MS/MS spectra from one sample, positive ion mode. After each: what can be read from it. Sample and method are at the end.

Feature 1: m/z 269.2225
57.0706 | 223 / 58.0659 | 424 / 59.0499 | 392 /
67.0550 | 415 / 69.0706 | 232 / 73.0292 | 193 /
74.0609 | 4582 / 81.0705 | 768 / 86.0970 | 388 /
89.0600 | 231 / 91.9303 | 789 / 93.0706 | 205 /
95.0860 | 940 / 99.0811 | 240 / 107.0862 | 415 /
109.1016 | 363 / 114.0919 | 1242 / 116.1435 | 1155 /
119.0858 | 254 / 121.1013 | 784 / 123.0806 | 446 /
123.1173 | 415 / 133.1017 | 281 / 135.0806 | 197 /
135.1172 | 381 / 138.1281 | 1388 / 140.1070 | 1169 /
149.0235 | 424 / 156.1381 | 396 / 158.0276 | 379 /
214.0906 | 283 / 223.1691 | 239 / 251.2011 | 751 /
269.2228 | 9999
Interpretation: Best ion formula, uncertain: C15H29N2O2+. This ion alone may not settle the call. Estimated probability 0.79. tR 120 s.
Fragment ions: m/z 57.0706 C4H9+ | m/z 58.0659 C3H8N+ | m/z 59.0499 C3H7O+ | m/z 67.0550 C5H7+ | m/z 69.0706 C5H9+ | m/z 73.0292 C3H5O2+ | m/z 74.0609 C3H8NO+ | m/z 81.0705 C6H9+ | m/z 86.0970 C5H12N+ | m/z 93.0706 C7H9+ | m/z 95.0860 C7H11+ | m/z 99.0811 C6H11O+ | m/z 107.0862 C8H11+ | m/z 109.1016 C8H13+ | m/z 114.0919 C6H12NO+ | m/z 116.1435 C7H18N+ | m/z 119.0858 C9H11+ | m/z 121.1013 C9H13+ | m/z 123.0806 C8H11O+ | m/z 123.1173 C9H15+ | m/z 133.1017 C10H13+ | m/z 135.0806 C9H11O+ | m/z 135.1172 C10H15+ | m/z 138.1281 C9H16N+ | m/z 140.1070 C8H14NO+ | m/z 156.1381 C9H18NO+ | m/z 223.1691 C14H23O2+ | m/z 269.2228 precursor

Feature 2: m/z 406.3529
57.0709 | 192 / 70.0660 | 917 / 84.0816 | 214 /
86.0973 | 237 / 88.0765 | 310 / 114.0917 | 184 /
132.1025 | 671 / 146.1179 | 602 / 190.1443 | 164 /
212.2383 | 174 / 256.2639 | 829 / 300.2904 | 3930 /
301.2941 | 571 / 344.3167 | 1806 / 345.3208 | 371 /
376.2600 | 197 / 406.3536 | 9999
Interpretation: Tentatively CCCCCCCCCCCCN(CCOCCO)CCOCCOCCO or a related isomer (C22H47NO5, [M+H]+). Class: Organonitrogen compounds. Estimated probability 0.70. tR 127 s.
Fragment ions: m/z 57.0709 C4H9+ | m/z 70.0660 C4H8N+ | m/z 84.0816 C5H10N+ | m/z 86.0973 C5H12N+ | m/z 88.0765 C4H10NO+ | m/z 114.0917 C6H12NO+ | m/z 132.1025 C6H14NO2+ | m/z 146.1179 C7H16NO2+ | m/z 190.1443 C9H20NO3+ | m/z 212.2383 C14H30N+ | m/z 256.2639 C16H34NO+ | m/z 300.2904 C18H38NO2+ | m/z 344.3167 C20H42NO3+ | m/z 406.3536 precursor
Structure candidates for C22H47NO5 [M+H]+, most likely first: CCCCCCCCCCCCN(CCOCCO)CCOCCOCCO (0.70) | CCCCCCCCCCCCN(CCO)CCOCCOCCOCCO (0.03) | not listed (0.27)

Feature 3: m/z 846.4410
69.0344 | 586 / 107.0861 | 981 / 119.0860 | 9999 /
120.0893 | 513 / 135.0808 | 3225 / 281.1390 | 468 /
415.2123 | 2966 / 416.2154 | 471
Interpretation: Fragments with one fitting formula: 119.0860 C9H11+, 107.0861 C8H11+. tR 121 s.

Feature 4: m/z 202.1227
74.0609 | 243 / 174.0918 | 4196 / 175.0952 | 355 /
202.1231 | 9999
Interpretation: [M+H]+ of C13H15NO; best candidate, uncertain: 6-ethoxy-2,4-dimethylquinoline, CCOc1ccc2nc(C)cc(C)c2c1. Estimated probability 0.66. tR 123 s.
Fragment ions: m/z 74.0609 C3H8NO+ | m/z 174.0918 C11H12NO+ | m/z 202.1231 precursor
Structure candidates for C13H15NO [M+H]+, most likely first: 6-ethoxy-2,4-dimethylquinoline, CCOc1ccc2nc(C)cc(C)c2c1 (0.66) | not listed (0.34)

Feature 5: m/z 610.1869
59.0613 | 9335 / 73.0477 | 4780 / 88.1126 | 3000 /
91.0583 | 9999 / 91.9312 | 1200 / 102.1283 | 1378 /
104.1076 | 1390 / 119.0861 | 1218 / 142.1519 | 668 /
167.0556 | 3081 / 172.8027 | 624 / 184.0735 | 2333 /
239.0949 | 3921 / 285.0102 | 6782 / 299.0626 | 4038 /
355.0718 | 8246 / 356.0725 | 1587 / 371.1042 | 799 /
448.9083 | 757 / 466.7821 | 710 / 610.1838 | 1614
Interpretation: Likely siloxane background ion. Estimated probability 0.95. tR 123 s.

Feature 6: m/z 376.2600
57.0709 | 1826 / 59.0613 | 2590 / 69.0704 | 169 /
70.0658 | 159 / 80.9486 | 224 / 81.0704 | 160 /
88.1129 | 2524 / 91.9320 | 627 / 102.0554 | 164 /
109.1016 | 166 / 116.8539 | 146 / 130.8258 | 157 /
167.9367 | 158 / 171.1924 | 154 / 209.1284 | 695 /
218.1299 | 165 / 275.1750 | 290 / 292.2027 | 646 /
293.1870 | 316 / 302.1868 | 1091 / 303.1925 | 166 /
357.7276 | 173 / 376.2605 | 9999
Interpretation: [M+H]+ of C21H33N3O3; best candidate, uncertain: CC(C)(C)C(=O)Nc1cc(NC(=O)C(C)(C)C)cc(NC(=O)C(C)(C)C)c1. Class: Benzene and substituted derivatives. Estimated probability 0.63. tR 135 s.
Fragment ions: m/z 57.0709 C4H9+ | m/z 59.0613 C2H7N2+ | m/z 69.0704 C5H9+ | m/z 70.0658 C4H8N+ | m/z 81.0704 C6H9+ | m/z 88.1129 C5H14N+ | m/z 102.0554 C4H8NO2+ | m/z 109.1016 C8H13+ | m/z 209.1284 C11H17N2O2+ | m/z 218.1299 C12H16N3O+ | m/z 275.1750 C16H23N2O2+ | m/z 292.2027 C16H26N3O2+ | m/z 293.1870 C16H25N2O3+ | m/z 302.1868 C17H24N3O2+ | m/z 376.2605 precursor
Structure candidates for C21H33N3O3 [M+H]+, most likely first: CC(C)(C)C(=O)Nc1cc(NC(=O)C(C)(C)C)cc(NC(=O)C(C)(C)C)c1 (0.63) | CC(C)(C)C(=O)Nc1cccc(NC(=O)C(C)(C)C)c1NC(=O)C(C)(C)C (0.04) | N-[3,5-bis(2-methylbutanoylamino)phenyl]-2-methylbutanamide, CCC(C)C(=O)Nc1cc(NC(=O)C(C)CC)cc(NC(=O)C(C)CC)c1 (0.04) | CC(C)CC(=O)Nc1cc(NC(=O)C(C)(C)C)cc(NC(=O)C(C)(C)C)c1 (0.03) | not listed (0.26)

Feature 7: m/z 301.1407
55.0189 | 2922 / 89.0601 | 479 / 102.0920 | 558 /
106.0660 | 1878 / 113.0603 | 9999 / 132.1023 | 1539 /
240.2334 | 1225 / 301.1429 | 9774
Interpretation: Best ion formula, uncertain: C16H22NaO4+. The call may need more than this one scan. Estimated probability 0.60. tR 133 s.
Fragment ions: m/z 55.0189 C3H3O+ | m/z 113.0603 C6H9O2+ | m/z 301.1429 precursor

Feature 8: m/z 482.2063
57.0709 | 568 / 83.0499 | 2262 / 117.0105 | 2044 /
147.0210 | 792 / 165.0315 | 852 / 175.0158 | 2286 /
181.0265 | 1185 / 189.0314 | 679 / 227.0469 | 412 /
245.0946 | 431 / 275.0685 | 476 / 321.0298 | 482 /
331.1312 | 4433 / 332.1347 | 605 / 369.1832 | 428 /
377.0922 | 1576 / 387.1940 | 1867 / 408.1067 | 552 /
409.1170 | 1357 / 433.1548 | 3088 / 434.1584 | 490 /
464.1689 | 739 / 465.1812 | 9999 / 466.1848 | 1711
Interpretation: Best ion formula, uncertain: C20H38NO8P2+. Estimated probability 0.72. tR 134 s.
Fragment ions: m/z 57.0709 C4H9+ | m/z 83.0499 C5H7O+ | m/z 147.0210 C5H8O3P+ | m/z 165.0315 C5H10O4P+ | m/z 175.0158 C6H8O4P+ | m/z 181.0265 C5H10O5P+ | m/z 189.0314 C7H10O4P+ | m/z 227.0469 C10H12O4P+ | m/z 245.0946 C11H18O4P+ | m/z 369.1832 C19H30O5P+ | m/z 409.1170 C16H27O8P2+ | m/z 433.1548 C19H31O7P2+ | m/z 465.1812 C20H35O8P2+

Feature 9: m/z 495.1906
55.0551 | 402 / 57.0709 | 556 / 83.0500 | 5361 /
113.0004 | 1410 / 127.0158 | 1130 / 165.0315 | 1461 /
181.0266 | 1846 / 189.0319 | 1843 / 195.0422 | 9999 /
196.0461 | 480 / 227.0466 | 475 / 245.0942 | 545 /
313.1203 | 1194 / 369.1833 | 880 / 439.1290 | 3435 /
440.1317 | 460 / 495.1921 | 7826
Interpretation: Precursor loses C4H8 to 439.1290. Fragments with one fitting formula: 57.0709 C4H9+. Formula candidates: C21H37O9P2+ (94% of fragment height). tR 133 s.

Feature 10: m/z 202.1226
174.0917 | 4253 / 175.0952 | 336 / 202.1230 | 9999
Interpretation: [M+H]+ of C13H15NO; best candidate, uncertain: 6-ethoxy-2,4-dimethylquinoline, CCOc1ccc2nc(C)cc(C)c2c1. Class: Quinolines and derivatives. Estimated probability 0.67. tR 132 s.
Fragment ions: m/z 174.0917 C11H12NO+ | m/z 202.1230 precursor
Structure candidates for C13H15NO [M+H]+, most likely first: 6-ethoxy-2,4-dimethylquinoline, CCOc1ccc2nc(C)cc(C)c2c1 (0.67) | not listed (0.33)

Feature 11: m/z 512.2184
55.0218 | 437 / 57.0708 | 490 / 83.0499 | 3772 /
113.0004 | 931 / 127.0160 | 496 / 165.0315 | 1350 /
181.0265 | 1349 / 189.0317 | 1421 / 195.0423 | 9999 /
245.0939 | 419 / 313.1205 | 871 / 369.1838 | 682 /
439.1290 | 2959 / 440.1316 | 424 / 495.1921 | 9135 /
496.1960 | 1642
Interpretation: Precursor loses NH3 to 495.1921. Formula candidates: C21H40NO9P2+ (89% of fragment height). Under C21H40NO9P2+: peaks explained: 495.1921 C21H37O9P2+, 439.1290 C17H29O9P2+, 369.1838 C19H30O5P+, 313.1205 C15H22O5P+, 245.0939 C11H18O4P+, 195.0423 C6H12O5P+, 189.0317 C7H10O4P+, 181.0265 C5H10O5P+, 165.0315 C5H10O4P+, 127.0160 C2H8O4P+, 113.0004 CH6O4P+, 83.0499 C5H7O+, 57.0708 C4H9+. tR 135 s.

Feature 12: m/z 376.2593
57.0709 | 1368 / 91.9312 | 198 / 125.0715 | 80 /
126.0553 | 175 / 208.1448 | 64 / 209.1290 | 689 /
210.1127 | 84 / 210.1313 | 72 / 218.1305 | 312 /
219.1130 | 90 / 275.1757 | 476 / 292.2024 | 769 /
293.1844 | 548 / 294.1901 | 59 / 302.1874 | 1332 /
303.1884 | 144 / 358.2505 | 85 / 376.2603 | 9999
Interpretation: [M+H]+ of C21H33N3O3, probably CC(C)(C)C(=O)Nc1cc(NC(=O)C(C)(C)C)cc(NC(=O)C(C)(C)C)c1. Class: Benzene and substituted derivatives. Estimated probability 0.74. tR 126 s.
Fragment ions: m/z 57.0709 C4H9+ from *C(C)(C)C | m/z 125.0715 C6H9N2O+ | m/z 126.0553 C6H8NO2+ | m/z 208.1448 C11H18N3O+ | m/z 209.1290 C11H17N2O2+ | m/z 210.1127 C11H16NO3+ | m/z 218.1305 C12H16N3O+ | m/z 219.1130 C12H15N2O2+ | m/z 275.1757 C16H23N2O2+ from *c1cc(NC(=O)C(C)(C)C)cc(NC(=O)C(C)(C)C)c1 | m/z 292.2024 C16H26N3O2+ from *Nc1cc(NC(=O)C(C)(C)C)cc(NC(=O)C(C)(C)C)c1 | m/z 302.1874 C17H24N3O2+ | m/z 358.2505 C21H32N3O2+ | m/z 376.2603 precursor
Structure candidates for C21H33N3O3 [M+H]+, most likely first: CC(C)(C)C(=O)Nc1cc(NC(=O)C(C)(C)C)cc(NC(=O)C(C)(C)C)c1 (0.74) | not listed (0.26)

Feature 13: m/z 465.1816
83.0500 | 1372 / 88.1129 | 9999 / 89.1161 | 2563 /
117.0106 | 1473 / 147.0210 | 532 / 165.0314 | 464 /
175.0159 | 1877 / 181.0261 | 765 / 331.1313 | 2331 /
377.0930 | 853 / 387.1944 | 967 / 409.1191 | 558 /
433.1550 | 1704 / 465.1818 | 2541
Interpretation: Best ion formula, uncertain: C20H35O8P2+. This ion alone may not settle the call. Some main peaks are unassigned, so the spectrum may be mixed. tR 126 s.

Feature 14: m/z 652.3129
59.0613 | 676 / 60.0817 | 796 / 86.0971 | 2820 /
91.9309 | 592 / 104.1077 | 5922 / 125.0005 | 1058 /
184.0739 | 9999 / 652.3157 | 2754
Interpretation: Fragments with one fitting formula: 104.1077 C5H14NO+, 86.0971 C5H12N+, 60.0817 C3H10N+, 59.0613 C2H7N2+. Commonly read as 104.1077 (choline), though other structures fit. tR 130 s.

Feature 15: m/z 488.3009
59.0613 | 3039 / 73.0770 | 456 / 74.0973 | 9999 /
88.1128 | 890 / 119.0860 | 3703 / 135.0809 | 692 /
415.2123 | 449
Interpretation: Fragments with one fitting formula: 119.0860 C9H11+, 88.1128 C5H14N+, 74.0973 C4H12N+, 59.0613 C2H7N2+. tR 120 s.

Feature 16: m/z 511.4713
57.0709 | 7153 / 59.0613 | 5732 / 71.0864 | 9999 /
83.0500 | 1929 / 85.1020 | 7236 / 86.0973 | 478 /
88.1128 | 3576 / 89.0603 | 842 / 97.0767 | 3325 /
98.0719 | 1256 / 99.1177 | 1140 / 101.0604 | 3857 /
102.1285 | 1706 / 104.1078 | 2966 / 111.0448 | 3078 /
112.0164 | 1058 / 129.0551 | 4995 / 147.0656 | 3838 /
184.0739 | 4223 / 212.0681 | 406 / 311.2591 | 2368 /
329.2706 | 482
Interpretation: Fragments with one fitting formula: 104.1078 C5H14NO+, 102.1285 C6H16N+, 99.1177 C7H15+, 97.0767 C5H9N2+, 89.0603 C4H9O2+, 88.1128 C5H14N+, 85.1020 C6H13+, 71.0864 C5H11+, 59.0613 C2H7N2+, 57.0709 C4H9+. Commonly read as 104.1078 (choline), though other structures fit. tR 122 s.

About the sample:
Organism or sample type: Homo sapiens
MS platform: Q-Exactive
Preparation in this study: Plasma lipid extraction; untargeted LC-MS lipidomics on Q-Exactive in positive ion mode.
Material: plasma
Method: positive mode LC-MS, Q-Exactive
Clinical group: normal control
Dataset: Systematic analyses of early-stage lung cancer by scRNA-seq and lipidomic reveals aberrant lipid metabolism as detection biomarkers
